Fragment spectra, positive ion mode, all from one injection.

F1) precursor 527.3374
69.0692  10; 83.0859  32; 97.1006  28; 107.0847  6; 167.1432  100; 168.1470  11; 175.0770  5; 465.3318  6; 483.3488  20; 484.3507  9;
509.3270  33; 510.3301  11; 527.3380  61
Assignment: Ion C32H47O6+, likely [M+H]+ of C32H46O6; structure open. RT 15.6 min.
Peak formulas, by exact mass: 69.0692 = C5H9+; 83.0859 = C6H11+; 97.1006 = C7H13+; 107.0847 = C8H11+; 167.1432 = C11H19O+; 509.3270 = C32H45O5+ loss of H2O; 527.3380 = C32H47O6+ (precursor)

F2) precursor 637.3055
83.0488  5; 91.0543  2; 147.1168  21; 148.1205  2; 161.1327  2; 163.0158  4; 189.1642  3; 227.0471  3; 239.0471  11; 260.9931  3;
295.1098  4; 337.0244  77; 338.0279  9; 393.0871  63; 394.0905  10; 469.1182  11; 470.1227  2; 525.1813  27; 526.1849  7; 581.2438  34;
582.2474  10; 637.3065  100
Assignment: Best ion formula, uncertain: C33H51O8P2+. RT 15.7 min.
Chance of each structure for C33H50O8P2 [M+H]+: CC(C)(C)c1ccc(OP2(=O)OCC3(CO2)COP(=O)(Oc2ccc(C(C)(C)C)cc2C(C)(C)C)OC3)c(C(C)(C)C)c1, p=47%; other, p=53%
Peak formulas, by exact mass: 83.0488 = C5H7O+; 147.1168 = C11H15+; 163.0158 = C5H8O4P+; 239.0471 = C11H12O4P+; 295.1098 = C15H20O4P+; 337.0244 = C11H15O8P2+; 393.0871 = C15H23O8P2+; 469.1182 = C21H27O8P2+; 525.1813 = C25H35O8P2+; 581.2438 = C29H43O8P2+ loss of C4H8; 637.3065 = C33H51O8P2+ (precursor)

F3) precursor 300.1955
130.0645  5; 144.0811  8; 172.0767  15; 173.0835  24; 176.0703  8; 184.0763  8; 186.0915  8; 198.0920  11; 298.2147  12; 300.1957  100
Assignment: Fragments with one fitting formula: 144.0811 C10H10N+, 130.0645 C9H8N+. Commonly read as 130.0645 (indole methylene), though other structures fit. No formula scored well. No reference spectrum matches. RT 13.3 min.

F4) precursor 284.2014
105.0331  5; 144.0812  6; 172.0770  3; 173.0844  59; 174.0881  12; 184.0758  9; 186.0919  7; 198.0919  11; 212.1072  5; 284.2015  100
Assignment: Ion C19H26NO+, likely [M+H]+ of C19H25NO; structure open. RT 14.0 min.

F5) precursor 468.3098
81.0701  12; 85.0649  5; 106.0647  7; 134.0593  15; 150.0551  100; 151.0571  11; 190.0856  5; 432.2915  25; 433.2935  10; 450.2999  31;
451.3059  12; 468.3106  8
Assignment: Ion C29H42NO4+, likely [M+H]+ of C29H41NO4; structure open. RT 13.2 min.
Chance of each structure for C29H41NO4 [M+H]+: Xanthomonic acid, CC(=CCCC(C)=CCc1cc(C(=O)O)ccc1N)CCC=C(C)CCC=C(C)CCC(=O)O, p=48%; other, p=52%
Peak formulas, by exact mass: 81.0701 = C6H9+; 85.0649 = C5H9O+; 106.0647 = C7H8N+; 134.0593 = C8H8NO+; 150.0551 = C8H8NO2+; 190.0856 = C11H12NO2+; 450.2999 = C29H40NO3+ loss of H2O; 468.3106 = C29H42NO4+ (precursor)

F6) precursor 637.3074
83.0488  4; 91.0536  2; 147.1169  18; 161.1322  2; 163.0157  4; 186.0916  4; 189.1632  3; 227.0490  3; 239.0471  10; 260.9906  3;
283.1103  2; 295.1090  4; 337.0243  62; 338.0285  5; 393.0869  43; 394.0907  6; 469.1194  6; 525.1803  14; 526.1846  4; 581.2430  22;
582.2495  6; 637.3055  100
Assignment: Best ion formula, uncertain: C33H51O8P2+. RT 16.0 min.
Chance of each structure for C33H50O8P2 [M+H]+: CC(C)(C)c1ccc(OP2(=O)OCC3(CO2)COP(=O)(Oc2ccc(C(C)(C)C)cc2C(C)(C)C)OC3)c(C(C)(C)C)c1, p=47%; other, p=53%
Peak formulas, by exact mass: 83.0488 = C5H7O+; 147.1169 = C11H15+; 163.0157 = C5H8O4P+; 189.1632 = C14H21+; 239.0471 = C11H12O4P+; 295.1090 = C15H20O4P+; 337.0243 = C11H15O8P2+; 393.0869 = C15H23O8P2+; 525.1803 = C25H35O8P2+; 581.2430 = C29H43O8P2+ loss of C4H8; 582.2495 = C29H44O8P2+•; 637.3055 = C33H51O8P2+ (precursor)

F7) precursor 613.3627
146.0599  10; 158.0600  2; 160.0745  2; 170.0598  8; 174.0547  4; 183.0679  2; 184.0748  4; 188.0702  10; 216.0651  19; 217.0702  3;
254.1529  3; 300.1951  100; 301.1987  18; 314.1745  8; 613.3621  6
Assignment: Formula candidates: C30H53N4O7S+, score 0.40. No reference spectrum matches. RT 16.6 min.

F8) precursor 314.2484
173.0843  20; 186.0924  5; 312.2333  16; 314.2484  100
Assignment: Best ion formula, uncertain: C21H32NO+. A better scan would help confirm this. RT 13.4 min.

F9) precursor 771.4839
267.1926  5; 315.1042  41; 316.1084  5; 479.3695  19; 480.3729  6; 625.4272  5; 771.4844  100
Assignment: Ion C39H72NaO13+, likely [M+Na]+ of C39H72O13; structure open. RT 16.6 min.
Chance of each structure for C39H72O13 [M+Na]+: CCCCCCCCCCCC(CC(=O)OC(CCCCCCCCCC)CC(=O)O)OC1OC(C)C(O)C(O)C1OC1OC(C)C(O)C(O)C1O (in silico), p=13%; CCCCCCCCCCCC(CC(=O)O)OC(=O)CC(CCCCCCCCCC)OC1OC(C)C(O)C(O)C1OC1OC(C)C(O)C(O)C1O (in silico), p=4%; other, p=83%
Peak formulas, by exact mass: 267.1926 = C14H28NaO3+; 315.1042 = C12H20NaO8+; 479.3695 = C27H52NaO5+; 625.4272 = C33H62NaO9+; 771.4844 = C39H72NaO13+ (precursor)

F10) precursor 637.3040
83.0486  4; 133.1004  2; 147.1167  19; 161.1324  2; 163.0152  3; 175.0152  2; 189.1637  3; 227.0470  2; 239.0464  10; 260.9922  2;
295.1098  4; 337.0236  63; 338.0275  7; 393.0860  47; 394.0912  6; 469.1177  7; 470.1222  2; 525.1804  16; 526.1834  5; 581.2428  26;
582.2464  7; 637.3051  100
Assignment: Best ion formula, uncertain: C33H51O8P2+. RT 15.7 min.
Chance of each structure for C33H50O8P2 [M+H]+: CC(C)(C)c1ccc(OP2(=O)OCC3(CO2)COP(=O)(Oc2ccc(C(C)(C)C)cc2C(C)(C)C)OC3)c(C(C)(C)C)c1, p=47%; other, p=53%
Peak formulas, by exact mass: 83.0486 = C5H7O+; 147.1167 = C11H15+; 163.0152 = C5H8O4P+; 189.1637 = C14H21+; 239.0464 = C11H12O4P+; 295.1098 = C15H20O4P+; 337.0236 = C11H15O8P2+; 393.0860 = C15H23O8P2+; 469.1177 = C21H27O8P2+; 525.1804 = C25H35O8P2+; 581.2428 = C29H43O8P2+ loss of C4H8; 637.3051 = C33H51O8P2+ (precursor)

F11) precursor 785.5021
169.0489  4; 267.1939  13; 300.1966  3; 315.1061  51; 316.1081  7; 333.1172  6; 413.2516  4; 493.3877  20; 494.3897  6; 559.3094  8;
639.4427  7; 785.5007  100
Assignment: Likely CCCCCCCCCCCC(CC(=O)O)OC(=O)CC(CCCCCCCCCCC)OC1OC(C)C(O)C(O)C1OC1OC(C)C(O)C(O)C1O or a close isomer (C40H74O13, [M+Na]+). RT 17.2 min.
Chance of each structure for C40H74O13 [M+Na]+: CCCCCCCCCCCC(CC(=O)O)OC(=O)CC(CCCCCCCCCCC)OC1OC(C)C(O)C(O)C1OC1OC(C)C(O)C(O)C1O, p=72%; other, p=28%
Peak formulas, by exact mass: 169.0489 = C8H9O4+; 315.1061 = C14H19O8+; 333.1172 = C14H21O9+; 493.3877 = C30H53O5+; 639.4427 = C34H64NaO9+; 785.5007 = C40H74NaO13+ (precursor)

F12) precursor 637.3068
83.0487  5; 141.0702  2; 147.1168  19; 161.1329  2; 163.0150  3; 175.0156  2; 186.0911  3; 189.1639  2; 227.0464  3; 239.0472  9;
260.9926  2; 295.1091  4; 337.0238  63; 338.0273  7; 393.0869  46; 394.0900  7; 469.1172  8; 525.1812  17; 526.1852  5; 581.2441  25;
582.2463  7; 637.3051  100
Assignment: Best ion formula, uncertain: C33H51O8P2+. RT 15.9 min.
Chance of each structure for C33H50O8P2 [M+H]+: CC(C)(C)c1ccc(OP2(=O)OCC3(CO2)COP(=O)(Oc2ccc(C(C)(C)C)cc2C(C)(C)C)OC3)c(C(C)(C)C)c1, p=47%; other, p=53%
Peak formulas, by exact mass: 83.0487 = C5H7O+; 147.1168 = C11H15+; 163.0150 = C5H8O4P+; 227.0464 = C10H12O4P+; 239.0472 = C11H12O4P+; 295.1091 = C15H20O4P+; 337.0238 = C11H15O8P2+; 393.0869 = C15H23O8P2+; 469.1172 = C21H27O8P2+; 525.1812 = C25H35O8P2+; 581.2441 = C29H43O8P2+ loss of C4H8; 637.3051 = C33H51O8P2+ (precursor)

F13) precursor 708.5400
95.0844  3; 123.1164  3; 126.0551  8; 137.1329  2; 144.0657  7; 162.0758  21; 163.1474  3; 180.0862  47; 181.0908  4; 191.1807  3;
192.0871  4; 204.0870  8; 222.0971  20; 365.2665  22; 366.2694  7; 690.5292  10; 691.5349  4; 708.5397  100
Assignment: [M+H]+ of C41H73NO8; best candidate, uncertain: Bacteriohopanetetrol carbapseudopentose ether, CC(CCC(O)C(O)C(O)COC1C(N)C(O)C(O)C1(O)CO)C1CCC2(C)C1CCC1(C)C2CCC2C3(C)CCCC(C)(C)C3CCC21C. RT 14.3 min.
Chance of each structure for C41H73NO8 [M+H]+: Bacteriohopanetetrol carbapseudopentose ether, CC(CCC(O)C(O)C(O)COC1C(N)C(O)C(O)C1(O)CO)C1CCC2(C)C1CCC1(C)C2CCC2C3(C)CCCC(C)(C)C3CCC21C, p=60%; other, p=40%
Peak formulas, by exact mass: 123.1164 = C9H15+; 126.0551 = C6H8NO2+; 137.1329 = C10H17+; 144.0657 = C6H10NO3+; 162.0758 = C6H12NO4+; 163.1474 = C12H19+; 180.0862 = C6H14NO5+; 192.0871 = C7H14NO5+; 204.0870 = C8H14NO5+; 222.0971 = C8H16NO6+; 690.5292 = C41H72NO7+ loss of H2O; 708.5397 = C41H74NO8+ (precursor)

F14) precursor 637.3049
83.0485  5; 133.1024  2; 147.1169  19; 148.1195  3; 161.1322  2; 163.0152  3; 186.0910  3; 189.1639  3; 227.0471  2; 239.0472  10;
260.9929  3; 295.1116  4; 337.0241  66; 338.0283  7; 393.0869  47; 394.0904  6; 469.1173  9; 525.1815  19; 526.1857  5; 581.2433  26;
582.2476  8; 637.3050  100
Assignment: Best ion formula, uncertain: C33H51O8P2+. RT 16.0 min.
Chance of each structure for C33H50O8P2 [M+H]+: CC(C)(C)c1ccc(OP2(=O)OCC3(CO2)COP(=O)(Oc2ccc(C(C)(C)C)cc2C(C)(C)C)OC3)c(C(C)(C)C)c1, p=47%; other, p=53%
Peak formulas, by exact mass: 83.0485 = C5H7O+; 147.1169 = C11H15+; 189.1639 = C14H21+; 239.0472 = C11H12O4P+; 260.9929 = C5H11O8P2+; 295.1116 = C22H15O+; 337.0241 = C11H15O8P2+; 393.0869 = C15H23O8P2+; 469.1173 = C21H27O8P2+; 581.2433 = C29H43O8P2+ loss of C4H8; 637.3050 = C33H51O8P2+ (precursor)

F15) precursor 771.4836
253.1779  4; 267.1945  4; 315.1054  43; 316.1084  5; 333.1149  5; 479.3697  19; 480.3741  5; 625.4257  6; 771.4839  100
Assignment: Ion C39H72NaO13+, likely [M+Na]+ of C39H72O13; structure open. RT 16.6 min.
Chance of each structure for C39H72O13 [M+Na]+: CCCCCCCCCCCC(CC(=O)OC(CCCCCCCCCC)CC(=O)O)OC1OC(C)C(O)C(O)C1OC1OC(C)C(O)C(O)C1O (in silico), p=13%; CCCCCCCCCCCC(CC(=O)O)OC(=O)CC(CCCCCCCCCC)OC1OC(C)C(O)C(O)C1OC1OC(C)C(O)C(O)C1O (in silico), p=4%; other, p=83%
Peak formulas, by exact mass: 253.1779 = C13H26NaO3+; 267.1945 = C16H27O3+; 315.1054 = C12H20NaO8+; 333.1149 = C12H22NaO9+; 479.3697 = C27H52NaO5+; 625.4257 = C33H62NaO9+; 771.4839 = C39H72NaO13+ (precursor)

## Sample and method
Species: Burkholderia thailandensis
MS platform: impact II
Material: bacterial culture extract
MassIVE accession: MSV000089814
